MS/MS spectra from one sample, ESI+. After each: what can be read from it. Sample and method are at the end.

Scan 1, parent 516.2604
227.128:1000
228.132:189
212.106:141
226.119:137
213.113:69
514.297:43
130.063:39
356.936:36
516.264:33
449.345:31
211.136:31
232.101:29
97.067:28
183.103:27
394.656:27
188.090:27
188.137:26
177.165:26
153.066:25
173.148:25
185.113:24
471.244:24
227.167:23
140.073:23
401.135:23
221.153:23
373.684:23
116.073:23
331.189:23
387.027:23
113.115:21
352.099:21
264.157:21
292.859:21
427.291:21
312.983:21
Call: Ion formula probably C28H38NO8+. A better scan would help confirm this. Elutes at 4.0 min.

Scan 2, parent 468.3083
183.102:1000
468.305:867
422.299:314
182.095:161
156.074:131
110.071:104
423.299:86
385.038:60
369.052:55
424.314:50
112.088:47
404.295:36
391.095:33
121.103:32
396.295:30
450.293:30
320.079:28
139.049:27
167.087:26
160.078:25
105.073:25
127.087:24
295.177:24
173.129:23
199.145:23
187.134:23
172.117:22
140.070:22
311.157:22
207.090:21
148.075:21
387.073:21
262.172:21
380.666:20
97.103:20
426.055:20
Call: Ion formula probably C24H42N3O6+. A better scan would help confirm this. Elutes at 4.1 min.

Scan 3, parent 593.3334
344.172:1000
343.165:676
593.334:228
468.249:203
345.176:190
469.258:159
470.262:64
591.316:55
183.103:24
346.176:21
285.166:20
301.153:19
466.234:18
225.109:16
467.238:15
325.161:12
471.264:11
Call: Likely formula C33H44N4O6 ([M+H]+, ion C33H45N4O6+). Class: Tetrapyrroles and derivatives. (p = 0.88). Elutes at 4.1 min.
Ranked candidates for C33H44N4O6 [M+H]+: CCC1=C(C)C(=O)NC1CC1=NC(=Cc2[nH]c(CC3NC(=O)C(CC)C3C)c(C)c2CCC(=O)O)C(CCC(=O)O)=C1C (in silico) (0.12) | CCC=C(C)C(Cc1[nH]c(C=C2N=C(CC3NC(=O)C(C)=C3CC)C(C)=C2CCC(=O)O)c(CCC(=O)O)c1C)NC=O (0.04) | other (0.84)

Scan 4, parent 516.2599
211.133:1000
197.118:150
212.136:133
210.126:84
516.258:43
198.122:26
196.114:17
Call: Ion formula probably C28H38NO8+. A better scan would help confirm this. Elutes at 4.3 min.

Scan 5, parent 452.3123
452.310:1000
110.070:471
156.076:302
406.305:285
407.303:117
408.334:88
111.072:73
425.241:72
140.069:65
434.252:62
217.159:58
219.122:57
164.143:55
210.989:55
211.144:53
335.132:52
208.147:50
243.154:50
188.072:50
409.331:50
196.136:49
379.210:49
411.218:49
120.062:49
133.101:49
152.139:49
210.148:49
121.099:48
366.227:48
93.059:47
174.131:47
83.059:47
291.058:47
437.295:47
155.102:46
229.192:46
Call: Neutral losses: CH2O2 to 406.305. Likely formula C24H41N3O5 ([M+H]+, ion C24H42N3O5+). (p = 0.71). Elutes at 4.3 min.
Ranked candidates for C24H41N3O5 [M+H]+: O=C(O)CCCCCCCCCCCCCCCCC(=O)NC(Cc1cnc[nH]1)C(=O)O (in silico) (0.14) | other (0.86)

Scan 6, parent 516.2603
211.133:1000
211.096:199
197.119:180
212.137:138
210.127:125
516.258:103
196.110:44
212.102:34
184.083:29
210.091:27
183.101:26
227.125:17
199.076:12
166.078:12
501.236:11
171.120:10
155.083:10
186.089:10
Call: Ion formula probably C28H38NO8+. A better scan would help confirm this. Elutes at 4.4 min.

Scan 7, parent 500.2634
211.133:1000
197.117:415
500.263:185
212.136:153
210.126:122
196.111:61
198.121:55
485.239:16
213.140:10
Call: Ion formula probably C31H35N2O4+. The selected precursor is its M+1 isotope peak. (p = 0.54). Elutes at 4.7 min.

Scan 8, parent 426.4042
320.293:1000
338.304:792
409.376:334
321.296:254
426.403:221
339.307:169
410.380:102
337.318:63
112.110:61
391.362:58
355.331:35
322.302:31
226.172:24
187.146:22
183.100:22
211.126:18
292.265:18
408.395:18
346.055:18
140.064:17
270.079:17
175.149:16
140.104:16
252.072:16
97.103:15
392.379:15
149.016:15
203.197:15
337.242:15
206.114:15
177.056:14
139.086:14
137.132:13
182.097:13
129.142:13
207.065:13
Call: Neutral losses: NH3 to 409.376. Likely formula C25H51N3O2 ([M+H]+, ion C25H52N3O2+). Much of the strong signal is not assigned to this ion. Elutes at 4.8 min.

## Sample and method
Source: Mus musculus
Instrument: impact
Sample: method: C18 RP-UHPLC, Bruker Maxis Impact, positive ESI; health: healthy; material: caecum tissue; extract: methanol-water (1:1)
Dataset: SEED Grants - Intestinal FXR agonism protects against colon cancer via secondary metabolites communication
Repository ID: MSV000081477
